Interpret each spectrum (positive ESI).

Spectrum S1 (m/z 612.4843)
top, above 70% of base peak: 364.3578 [C24H46NO+], 382.3679 [C24H48NO2+]
high, 30-70%: 612.4888 [C35H66NO7+ (precursor)]
mid, 10-30%: 85.0286 [C4H5O2+], 95.0857 [C7H11+], 406.3693 [C26H48NO2+], 544.4203 [C30H58NO7+ (loss of C5H8)]
low, below 10%: 81.0700 [C6H9+], 93.0700 [C7H9+], 102.0549 [C4H8NO2+]
Tentatively the lipid HexCer 29:1;O2 (C35H67NO8, [M+H-H2O]+). Elutes at 6.4 min.

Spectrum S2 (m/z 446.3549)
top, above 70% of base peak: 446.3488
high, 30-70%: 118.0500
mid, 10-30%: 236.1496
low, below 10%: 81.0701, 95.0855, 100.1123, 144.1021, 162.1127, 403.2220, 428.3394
By mass alone: 162.1127 C7H16NO3+, 144.1021 C7H14NO2+, 118.0500 C4H8NO3+, 100.1123 C6H14N+, 95.0855 C7H11+. Formula: undetermined. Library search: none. Elutes at 4.7 min.

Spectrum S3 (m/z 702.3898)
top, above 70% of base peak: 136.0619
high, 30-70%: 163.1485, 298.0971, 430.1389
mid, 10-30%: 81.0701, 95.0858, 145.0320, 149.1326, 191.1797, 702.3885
By mass alone: 163.1485 C12H19+, 149.1326 C11H17+, 95.0858 C7H11+, 81.0701 C6H9+. Formula: undetermined. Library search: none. Elutes at 4.7 min.

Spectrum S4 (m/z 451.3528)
top, above 70% of base peak: 86.0966 [C5H12N+]
high, 30-70%: 137.1327 [C10H17+], 310.2745 [C19H36NO2+]
mid, 10-30%: 81.0700 [C6H9+], 83.0857 [C6H11+], 100.1122 [C6H14N+], 169.1590 [C11H21O+], 338.2695 [C20H36NO3+], 451.3524 [C26H47N2O4+ (precursor)]
low, below 10%: 193.1592 [C13H21O+]
Best ion formula, uncertain: C26H47N2O4+. Elutes at 5.4 min.

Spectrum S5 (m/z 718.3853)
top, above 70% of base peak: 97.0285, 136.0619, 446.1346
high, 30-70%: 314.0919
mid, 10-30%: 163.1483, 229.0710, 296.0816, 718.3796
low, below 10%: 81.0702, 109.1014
By mass alone: 163.1483 C12H19+, 136.0619 C5H6N5+, 109.1014 C8H13+, 97.0285 C5H5O2+, 81.0702 C6H9+. Often a marker: 136.0619 (protonated adenine); isomers are possible. Formula: undetermined. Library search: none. Elutes at 4.3 min.

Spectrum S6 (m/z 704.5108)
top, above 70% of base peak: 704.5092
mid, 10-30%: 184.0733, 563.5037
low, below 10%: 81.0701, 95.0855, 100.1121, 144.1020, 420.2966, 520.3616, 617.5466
By mass alone: 100.1121 C6H14N+, 95.0855 C7H11+, 81.0701 C6H9+. Formula: undetermined. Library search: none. Elutes at 6.1 min.

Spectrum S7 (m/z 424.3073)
top, above 70% of base peak: 164.0568 [C6H6N5O+]
high, 30-70%: 152.0567 [C5H6N5O+], 424.3076 [C25H38N5O+ (precursor)]
low, below 10%: 81.0701 [C6H9+], 90.9765, 95.0858, 107.0858, 109.1013, 153.0408, 220.9341
Best ion formula, uncertain: C25H38N5O+. Elutes at 4.3 min.
Structure candidates for C25H37N5O [M+H]+, most likely first: C=C1CCCC2C1(C)CCC(C)C2(C)CCC1(C)CCn2cnc3ncnc(c32)N1O, p=0.17 | C=C1CCC2C(C)(C)CCCC2(C)C1CCC(C)=CCn1c(=O)[nH]c2ncnc(N)c21 (in silico), p=0.06 | not listed, p=0.77

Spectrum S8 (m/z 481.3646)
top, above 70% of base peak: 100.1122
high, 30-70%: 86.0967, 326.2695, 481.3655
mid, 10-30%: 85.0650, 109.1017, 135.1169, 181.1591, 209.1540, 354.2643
Formula candidates: C27H49N2O5+, score 0.79. Assuming C27H49N2O5+: assigned ions: 354.2643 C20H36NO4+, 326.2695 C19H36NO3+, 209.1540 C13H21O2+, 181.1591 C12H21O+, 135.1169 C10H15+, 109.1017 C8H13+, 100.1122 C6H14N+, 86.0967 C5H12N+, 85.0650 C5H9O+. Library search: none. Elutes at 4.5 min.

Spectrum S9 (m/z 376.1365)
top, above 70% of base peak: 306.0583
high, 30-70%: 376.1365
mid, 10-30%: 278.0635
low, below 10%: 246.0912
Formula candidates: C23H22NO2S+, score 0.87. Top candidate: [M+H]+ of C23H21NO2S. Assuming C23H22NO2S+: assigned ions: 306.0583 C18H12NO2S+, 278.0635 C17H12NOS+, 246.0912 C17H12NO+. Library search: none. Elutes at 6.7 min.

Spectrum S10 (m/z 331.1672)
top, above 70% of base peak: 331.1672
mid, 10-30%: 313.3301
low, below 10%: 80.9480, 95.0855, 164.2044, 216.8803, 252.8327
Composition C21H24NaO2+; not identified further. Another ion of the same compound would help confirm this. Elutes at 5.6 min.

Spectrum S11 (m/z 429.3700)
top, above 70% of base peak: 429.3695 [C24H49N2O4+ (precursor)]
high, 30-70%: 116.0708 [C5H10NO2+]
mid, 10-30%: 158.0812 [C7H12NO3+], 370.2954 [C21H40NO4+ (loss of C3H9N)]
low, below 10%: 83.0857 [C6H11+], 88.0759 [C4H10NO+], 112.0757 [C6H10NO+], 114.0550 [C5H8NO2+], 131.0814 [C5H11N2O2+], 352.2871
Best ion formula, uncertain: C24H49N2O4+. Likely class: Carboxylic acids and derivatives. Elutes at 4.5 min.

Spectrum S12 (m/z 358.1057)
top, above 70% of base peak: 358.1050 [C20H17NNaO4+ (precursor)]
high, 30-70%: 326.0799 [C19H13NNaO3+ (loss of CH4O)]
mid, 10-30%: 304.0966 [C19H14NO3+ (loss of CH3NaO)]
low, below 10%: 77.0146, 166.7949, 258.1293, 328.0929
Best ion formula, uncertain: C20H17NNaO4+. Elutes at 4.4 min.

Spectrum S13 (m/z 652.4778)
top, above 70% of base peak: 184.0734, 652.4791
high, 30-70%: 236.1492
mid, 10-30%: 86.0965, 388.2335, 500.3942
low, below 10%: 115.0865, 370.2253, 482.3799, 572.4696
By mass alone: 115.0865 C5H11N2O+, 86.0965 C5H12N+. Formula: undetermined. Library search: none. Elutes at 5.6 min.

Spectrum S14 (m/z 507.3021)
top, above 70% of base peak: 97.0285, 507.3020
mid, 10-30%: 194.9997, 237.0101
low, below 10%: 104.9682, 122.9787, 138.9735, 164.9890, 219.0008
Best ion formula, uncertain: C39H39+. Possibly formed in the source. Some main peaks are unassigned, so the spectrum may be mixed. Elutes at 6.7 min.

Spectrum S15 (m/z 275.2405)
top, above 70% of base peak: 275.2405 [C16H35OS+ (precursor)]
mid, 10-30%: 85.1013 [C6H13+]
low, below 10%: 80.9482, 83.9590, 91.9025, 91.9072, 99.1166 [C7H15+]
C16H35OS+; most likely C16H34OS as [M+H]+. No structure assigned. A better scan would help confirm this. Elutes at 6.7 min.
Structure candidates for C16H34OS [M+H]+, most likely first: 1-octylsulfinyloctane, CCCCCCCCS(=O)CCCCCCCC, p=0.24 | not listed, p=0.76

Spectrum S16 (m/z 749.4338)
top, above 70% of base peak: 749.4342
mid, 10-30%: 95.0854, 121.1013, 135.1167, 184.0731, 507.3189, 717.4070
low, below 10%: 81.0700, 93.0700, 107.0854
Losses from the precursor: CH4O to 717.4070. By mass alone: 135.1167 C10H15+, 121.1013 C9H13+, 107.0854 C8H11+, 95.0854 C7H11+, 93.0700 C7H9+, 81.0700 C6H9+. Formula: undetermined. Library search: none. Elutes at 5.7 min.

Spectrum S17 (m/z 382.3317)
top, above 70% of base peak: 304.3004 [C21H38N+ (loss of C2H6O3)], 364.3211 [C23H42NO2+ (loss of H2O)]
high, 30-70%: 95.0856 [C7H11+], 112.0758 [C6H10NO+], 133.1010 [C10H13+], 214.1435 [C11H20NO3+], 287.2733 [C21H35+ (loss of C2H9NO3)], 322.3111 [C21H40NO+ (loss of C2H4O2)], 346.3103 [C23H40NO+ (loss of 2 H2O)], 382.3306 [C23H44NO3+ (precursor)]
Tentatively the lipid Cer 23:2;O2 (C23H43NO3, [M+H]+). Elutes at 5.9 min.

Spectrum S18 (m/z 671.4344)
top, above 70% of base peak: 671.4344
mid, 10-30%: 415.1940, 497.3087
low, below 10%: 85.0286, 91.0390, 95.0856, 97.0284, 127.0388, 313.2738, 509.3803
Best ion formula, uncertain: C36H63O11+. Another ion of the same compound would help confirm this. Elutes at 6.4 min.

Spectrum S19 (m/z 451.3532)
top, above 70% of base peak: 100.1122 [C6H14N+], 137.1327 [C10H17+]
high, 30-70%: 86.0966 [C5H12N+], 451.3523 [C26H47N2O4+ (precursor)]
mid, 10-30%: 83.0856 [C6H11+], 95.0856 [C7H11+], 169.1590 [C11H21O+], 296.2590 [C18H34NO2+], 310.2740 [C19H36NO2+], 324.2541 [C19H34NO3+]
Best ion formula, uncertain: C26H47N2O4+. Elutes at 5.0 min.

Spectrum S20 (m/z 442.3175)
top, above 70% of base peak: 164.0569 [C6H6N5O+], 424.3076 [C25H38N5O+ (loss of H2O)]
high, 30-70%: 152.0569 [C5H6N5O+]
low, below 10%: 81.0703 [C6H9+], 95.0857, 107.0854, 109.1014, 153.0409, 205.1967, 424.2500
C25H40N5O2+; most likely C25H39N5O2 as [M+H]+. No structure assigned. Elutes at 4.3 min.

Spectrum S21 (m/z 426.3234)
top, above 70% of base peak: 136.0619 [C5H6N5+]
mid, 10-30%: 81.0701 [C6H9+], 163.1483 [C12H19+], 191.1796 [C14H23+], 273.2579 [C20H33+], 426.3233 [C25H40N5O+ (precursor)]
low, below 10%: 95.0857 [C7H11+], 109.1013 [C8H13+], 149.1326 [C11H17+], 217.1955 [C16H25+]
Best ion formula, uncertain: C25H40N5O+. Elutes at 4.1 min.

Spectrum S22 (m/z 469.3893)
top, above 70% of base peak: 469.3889 [C28H53O5+ (precursor)]
high, 30-70%: 81.0701 [C6H9+], 93.0700 [C7H9+], 95.0856 [C7H11+], 121.1012 [C9H13+], 139.1116 [C9H15O+], 239.2373 [C16H31O+]
mid, 10-30%: 83.0856 [C6H11+], 85.1013 [C6H13+], 97.1013 [C7H13+]
Best ion formula, uncertain: C28H53O5+. Elutes at 6.4 min.

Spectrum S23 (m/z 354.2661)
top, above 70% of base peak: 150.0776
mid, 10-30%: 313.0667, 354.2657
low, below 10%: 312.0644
By mass alone: 150.0776 C6H8N5+. Formula candidates: C21H32N5+, score 0.24. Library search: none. Elutes at 4.0 min.

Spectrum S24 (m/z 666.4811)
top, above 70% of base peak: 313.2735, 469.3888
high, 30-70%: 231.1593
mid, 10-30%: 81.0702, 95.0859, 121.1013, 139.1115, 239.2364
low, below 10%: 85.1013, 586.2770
By mass alone: 121.1013 C9H13+, 95.0859 C7H11+, 85.1013 C6H13+, 81.0702 C6H9+. Formula: undetermined. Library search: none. Elutes at 6.4 min.

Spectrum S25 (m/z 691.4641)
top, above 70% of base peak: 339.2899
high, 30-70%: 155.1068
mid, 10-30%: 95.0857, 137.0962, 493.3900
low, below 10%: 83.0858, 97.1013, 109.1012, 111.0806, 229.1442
Formula candidates: C36H67O12+, score 0.62. Top candidate: [M+H]+ of C36H66O12. Assuming C36H67O12+: fragments: 493.3900 C30H53O5+, 339.2899 C21H39O3+, 229.1442 C12H21O4+, 155.1068 C9H15O2+, 137.0962 C9H13O+, 111.0806 C7H11O+, 109.1012 C8H13+, 97.1013 C7H13+, 95.0857 C7H11+, 83.0858 C6H11+. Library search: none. Elutes at 5.4 min.

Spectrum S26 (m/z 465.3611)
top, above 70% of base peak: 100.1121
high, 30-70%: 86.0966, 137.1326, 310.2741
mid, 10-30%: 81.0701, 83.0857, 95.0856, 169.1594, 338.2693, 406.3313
By mass alone: 169.1594 C11H21O+, 137.1326 C10H17+, 100.1121 C6H14N+, 95.0856 C7H11+, 86.0966 C5H12N+, 83.0857 C6H11+, 81.0701 C6H9+. Often a marker: 86.0966 (leucine or isoleucine immonium); isomers are possible. Formula: undetermined. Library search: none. Elutes at 5.7 min.

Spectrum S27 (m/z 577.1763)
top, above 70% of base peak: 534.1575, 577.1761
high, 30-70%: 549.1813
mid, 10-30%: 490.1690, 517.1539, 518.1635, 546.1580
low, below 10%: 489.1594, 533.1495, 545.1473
Losses from the precursor: CO to 549.1813, C2H4O2 to 517.1539. Formula: undetermined. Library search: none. Elutes at 5.3 min.

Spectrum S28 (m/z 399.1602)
top, above 70% of base peak: 109.1013 [C8H13+]
high, 30-70%: 107.0493 [C7H7O+], 399.1598 [C26H23O4+ (precursor)]
mid, 10-30%: 91.0544 [C7H7+], 105.0700 [C8H9+], 117.0699 [C9H9+], 121.0287 [C7H5O2+]
low, below 10%: 173.0961 [C12H13O+], 201.1277 [C14H17O+], 229.1230 [C15H17O2+]
C26H23O4+; most likely C26H22O4 as [M+H]+. No structure assigned. A better scan would help confirm this. Elutes at 4.6 min.

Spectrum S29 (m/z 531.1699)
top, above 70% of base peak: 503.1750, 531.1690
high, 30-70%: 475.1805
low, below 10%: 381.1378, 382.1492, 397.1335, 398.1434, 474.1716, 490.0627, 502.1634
Losses from the precursor: CO to 503.1750. Formula candidates: C28H27N4O5S+, score 0.17; C21H32NaO14+, score 0.13. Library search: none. Elutes at 6.0 min.

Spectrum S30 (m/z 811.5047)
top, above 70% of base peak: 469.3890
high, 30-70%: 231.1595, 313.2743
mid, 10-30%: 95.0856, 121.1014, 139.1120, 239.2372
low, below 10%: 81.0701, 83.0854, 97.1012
By mass alone: 139.1120 C9H15O+, 121.1014 C9H13+, 97.1012 C7H13+, 95.0856 C7H11+, 83.0854 C6H11+, 81.0701 C6H9+. Formula: undetermined. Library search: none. Elutes at 5.4 min.

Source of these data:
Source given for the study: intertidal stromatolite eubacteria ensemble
Acquired on: Q Exactive
Study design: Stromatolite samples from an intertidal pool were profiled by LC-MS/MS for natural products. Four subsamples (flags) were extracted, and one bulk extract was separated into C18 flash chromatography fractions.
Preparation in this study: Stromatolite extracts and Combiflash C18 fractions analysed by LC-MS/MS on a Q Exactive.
Run details: flag: 3; setting: intertidal pool; material: stromatolite
Study: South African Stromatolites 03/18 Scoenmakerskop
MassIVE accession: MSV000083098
